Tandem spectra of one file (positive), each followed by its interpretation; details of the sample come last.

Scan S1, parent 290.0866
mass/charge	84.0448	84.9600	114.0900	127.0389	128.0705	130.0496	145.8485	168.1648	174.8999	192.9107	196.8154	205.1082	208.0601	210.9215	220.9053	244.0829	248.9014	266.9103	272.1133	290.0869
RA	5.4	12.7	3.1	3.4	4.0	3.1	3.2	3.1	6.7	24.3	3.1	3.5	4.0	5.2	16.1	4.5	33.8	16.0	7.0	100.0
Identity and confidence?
Ion formula probably C11H16NO8+. A better scan would help confirm this. tR 60 s.

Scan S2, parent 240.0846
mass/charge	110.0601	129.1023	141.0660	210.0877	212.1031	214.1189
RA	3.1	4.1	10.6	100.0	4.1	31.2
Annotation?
Composition C9H15NNaO5+; not identified further. This ion alone may not settle the call. tR 70 s.

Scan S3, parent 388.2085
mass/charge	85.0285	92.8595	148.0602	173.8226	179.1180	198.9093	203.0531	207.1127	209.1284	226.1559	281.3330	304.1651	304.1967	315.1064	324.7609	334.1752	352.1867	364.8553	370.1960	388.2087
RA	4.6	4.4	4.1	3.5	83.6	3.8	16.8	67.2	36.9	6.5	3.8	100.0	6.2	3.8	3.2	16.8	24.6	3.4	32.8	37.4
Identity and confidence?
Ion C17H30N3O7+, likely [M+H]+ of C17H29N3O7; structure open. A better scan would help confirm this. tR 72 s.
Peak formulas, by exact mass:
- 85.0285 = C4H5O2+
- 148.0602 = C5H10NO4+
- 179.1180 = C10H15N2O+
- 203.0531 = C6H9N3O5+•
- 207.1127 = C11H15N2O2+
- 209.1284 = C11H17N2O2+
- 226.1559 = C11H20N3O2+
- 304.1651 = C16H22N3O3+ (CH8O4 lost)
- 334.1752 = C17H24N3O4+ (3 H2O lost)
- 352.1867 = C17H26N3O5+ (2 H2O lost)
- 370.1960 = C17H28N3O6+ (H2O lost)
- 388.2087 = precursor
Structure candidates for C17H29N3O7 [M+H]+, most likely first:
- O=C(CNCCCCC1NC(=O)C2CCCN2C1=O)C(O)C(O)C(O)CO (in silico): 0.15
- something else: 0.85

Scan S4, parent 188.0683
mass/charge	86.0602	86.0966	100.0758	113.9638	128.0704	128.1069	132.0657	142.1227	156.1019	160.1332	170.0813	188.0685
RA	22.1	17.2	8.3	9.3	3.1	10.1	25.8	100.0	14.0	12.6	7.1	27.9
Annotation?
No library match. Formula: undetermined. By mass alone: 132.0657 C5H10NO3+, 100.0758 C5H10NO+, 86.0602 C4H8NO+. tR 80 s.

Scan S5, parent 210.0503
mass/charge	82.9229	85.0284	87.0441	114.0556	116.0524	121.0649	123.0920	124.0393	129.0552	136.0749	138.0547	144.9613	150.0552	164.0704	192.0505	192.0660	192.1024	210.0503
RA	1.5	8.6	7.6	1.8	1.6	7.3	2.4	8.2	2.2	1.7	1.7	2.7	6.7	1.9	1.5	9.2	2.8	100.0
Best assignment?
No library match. Formula: undetermined. By mass alone: 124.0393 C6H6NO2+, 114.0556 C5H8NO2+, 87.0441 C4H7O2+, 85.0284 C4H5O2+. tR 84 s.

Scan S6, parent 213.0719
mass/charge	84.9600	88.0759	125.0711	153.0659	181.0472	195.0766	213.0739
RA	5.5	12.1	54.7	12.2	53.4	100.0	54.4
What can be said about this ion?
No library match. Formula: undetermined. tR 99 s.

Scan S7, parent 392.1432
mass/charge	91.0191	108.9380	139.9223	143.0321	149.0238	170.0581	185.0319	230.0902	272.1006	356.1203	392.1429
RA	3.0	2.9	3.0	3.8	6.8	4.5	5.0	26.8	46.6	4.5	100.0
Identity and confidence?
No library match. Ranked ion formulas (unconfirmed): C16H23N3NaO7+, score 0.16. Losses from the precursor: C6H10O5 to 230.0902. tR 112 s.

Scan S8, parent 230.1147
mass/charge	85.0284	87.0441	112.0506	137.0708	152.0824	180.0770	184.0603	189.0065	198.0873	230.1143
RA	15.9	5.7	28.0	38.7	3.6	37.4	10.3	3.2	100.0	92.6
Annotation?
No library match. Ranked ion formulas (unconfirmed): C9H16N3O4+, score 0.24. Losses from the precursor: CH4O to 198.0873. By mass alone: 112.0506 C4H6N3O+, 87.0441 C4H7O2+, 85.0284 C4H5O2+. tR 126 s.

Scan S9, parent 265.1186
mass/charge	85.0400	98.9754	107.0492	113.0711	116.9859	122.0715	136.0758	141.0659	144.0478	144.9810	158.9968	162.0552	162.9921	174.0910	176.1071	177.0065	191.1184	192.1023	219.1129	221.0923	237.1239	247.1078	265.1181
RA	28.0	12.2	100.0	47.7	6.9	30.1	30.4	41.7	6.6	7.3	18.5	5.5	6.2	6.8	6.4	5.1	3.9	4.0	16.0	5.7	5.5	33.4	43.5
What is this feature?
Tentatively CC(O)C1NC(=O)C(Cc2ccc(O)cc2)NC1=O or a related isomer (C13H16N2O4, [M+H]+). tR 131 s.
Peak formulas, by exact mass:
- 85.0400 = C3H5N2O+
- 107.0492 = C7H7O+
- 113.0711 = C5H9N2O+
- 136.0758 = C8H10NO+
- 141.0659 = C6H9N2O2+
- 162.0552 = C9H8NO2+
- 174.0910 = C11H12NO+ (C2H5NO3 lost)
- 176.1071 = C11H14NO+ (C2H3NO3 lost)
- 192.1023 = C11H14NO2+ (C2H3NO2 lost)
- 219.1129 = C12H15N2O2+ (CH2O2 lost)
- 221.0923 = C11H13N2O3+ (C2H4O lost)
- 237.1239 = C12H17N2O3+ (CO lost)
- 247.1078 = C13H15N2O3+ (H2O lost)
- 265.1181 = precursor
Structure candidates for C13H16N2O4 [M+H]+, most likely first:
- CC(O)C1NC(=O)C(Cc2ccc(O)cc2)NC1=O: 0.57
- O=C1NC(Cc2ccc(O)cc2)C(=O)NC1CCO (in silico): 0.04
- something else: 0.39

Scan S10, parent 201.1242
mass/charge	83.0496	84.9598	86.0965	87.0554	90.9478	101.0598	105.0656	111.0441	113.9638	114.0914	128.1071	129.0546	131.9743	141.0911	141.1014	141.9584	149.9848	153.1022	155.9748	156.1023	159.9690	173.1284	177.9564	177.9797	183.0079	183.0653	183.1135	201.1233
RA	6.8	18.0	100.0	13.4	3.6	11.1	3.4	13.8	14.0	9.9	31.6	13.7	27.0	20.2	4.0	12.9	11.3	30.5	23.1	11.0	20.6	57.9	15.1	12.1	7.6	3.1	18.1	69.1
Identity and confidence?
Ion formula probably C9H17N2O3+. tR 132 s.
Peak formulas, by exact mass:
- 83.0496 = C5H7O+
- 86.0965 = C5H12N+
- 87.0554 = C3H7N2O+
- 101.0598 = C5H9O2+
- 111.0441 = C6H7O2+ (C3H10N2O lost)
- 114.0914 = C6H12NO+ (C3H5NO2 lost)
- 128.1071 = C7H14NO+ (C2H3NO2 lost)
- 129.0546 = C6H9O3+ (C3H8N2 lost)
- 141.0911 = C8H13O2+ (CH4N2O lost)
- 141.1014 = C7H13N2O+ (C2H4O2 lost)
- 153.1022 = C8H13N2O+ (CH4O2 lost)
- 156.1023 = C8H14NO2+ (CH3NO lost)
- 173.1284 = C8H17N2O2+ (CO lost)
- 183.1135 = C9H15N2O2+ (H2O lost)
- 201.1233 = precursor
Structure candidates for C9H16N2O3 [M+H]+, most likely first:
- CC(C)CC1N=C(O)C(CO)N=C1O: 0.37
- something else: 0.63

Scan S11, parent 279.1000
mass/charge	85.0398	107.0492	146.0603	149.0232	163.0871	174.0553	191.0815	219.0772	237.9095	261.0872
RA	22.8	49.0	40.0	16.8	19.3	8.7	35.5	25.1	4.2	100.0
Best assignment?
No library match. Formula: undetermined. By mass alone: 107.0492 C7H7O+, 85.0398 C3H5N2O+. tR 146 s.

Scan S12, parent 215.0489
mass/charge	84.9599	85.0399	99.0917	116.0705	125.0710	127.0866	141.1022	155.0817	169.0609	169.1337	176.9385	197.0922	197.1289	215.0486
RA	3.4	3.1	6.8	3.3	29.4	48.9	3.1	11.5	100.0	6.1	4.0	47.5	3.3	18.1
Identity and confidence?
Ion formula probably C8H11N2O3S+. tR 166 s.
Peak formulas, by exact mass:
- 99.0917 = C5H11N2+
- 125.0710 = C6H9N2O+ (C2H2O2S lost)
- 127.0866 = C6H11N2O+ (C2O2S lost)
- 155.0817 = C7H11N2O2+ (COS lost)
- 169.0609 = C7H9N2O3+ (CH2S lost)
- 215.0486 = precursor

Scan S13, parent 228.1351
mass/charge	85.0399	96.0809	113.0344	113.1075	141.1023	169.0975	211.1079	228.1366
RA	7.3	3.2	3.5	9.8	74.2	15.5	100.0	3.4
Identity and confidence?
Ion C10H18N3O3+, likely [M+H]+ of C10H17N3O3; structure open. Class: Carboxylic acids and derivatives. tR 215 s.
Peak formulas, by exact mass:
- 85.0399 = C3H5N2O+
- 113.1075 = C6H13N2+
- 141.1023 = C7H13N2O+ (C3H5NO2 lost)
- 169.0975 = C8H13N2O2+ (C2H5NO lost)
- 211.1079 = C10H15N2O3+ (NH3 lost)
- 228.1366 = precursor
Structure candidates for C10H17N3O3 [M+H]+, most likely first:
- Cordycedipeptide A, CCC(C)C1NC(=O)C(CC(N)=O)NC1=O: 0.39
- CC(C)CC1NC(=O)C(CC(N)=O)NC1=O: 0.20
- something else: 0.41

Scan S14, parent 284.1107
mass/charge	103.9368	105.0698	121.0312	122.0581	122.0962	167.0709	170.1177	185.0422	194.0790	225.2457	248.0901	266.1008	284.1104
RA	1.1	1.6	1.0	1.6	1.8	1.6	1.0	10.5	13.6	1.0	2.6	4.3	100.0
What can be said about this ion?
Ion formula probably C11H19NNaO6+. tR 226 s.
Peak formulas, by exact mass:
- 105.0698 = C8H9+
- 122.0581 = C5H9NNaO+
- 122.0962 = C8H12N+
- 167.0709 = C9H11O3+
- 170.1177 = C9H16NO2+
- 185.0422 = C6H10NaO5+ (C5H9NO lost)
- 194.0790 = C8H13NNaO3+ (C3H6O3 lost)
- 266.1008 = C11H17NNaO5+ (H2O lost)
- 284.1104 = precursor

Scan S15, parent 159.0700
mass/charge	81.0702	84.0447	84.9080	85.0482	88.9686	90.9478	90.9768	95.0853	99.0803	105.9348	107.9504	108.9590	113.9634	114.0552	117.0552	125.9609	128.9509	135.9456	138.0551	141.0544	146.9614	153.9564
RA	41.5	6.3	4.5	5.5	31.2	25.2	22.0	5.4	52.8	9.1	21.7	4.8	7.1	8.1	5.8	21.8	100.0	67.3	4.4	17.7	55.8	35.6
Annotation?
Likely inorganic or metal-containing ion. tR 253 s.

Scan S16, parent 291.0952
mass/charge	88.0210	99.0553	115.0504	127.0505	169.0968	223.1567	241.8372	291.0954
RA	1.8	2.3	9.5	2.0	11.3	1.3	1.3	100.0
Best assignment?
Ion formula probably C12H16N2NaO5+. This ion alone may not settle the call. tR 260 s.
Peak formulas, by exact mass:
- 99.0553 = C4H7N2O+
- 115.0504 = C4H7N2O2+
- 127.0505 = C5H7N2O2+
- 169.0968 = C8H13N2O2+
- 291.0954 = precursor

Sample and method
Sample origin: Fusarium culmorum
Acquired on: Q-Exactive
Preparation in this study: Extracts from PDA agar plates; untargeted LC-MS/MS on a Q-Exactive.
Medium: PDA agar
Treatment: monoculture
Study: Fusarium - Serratia Interaction
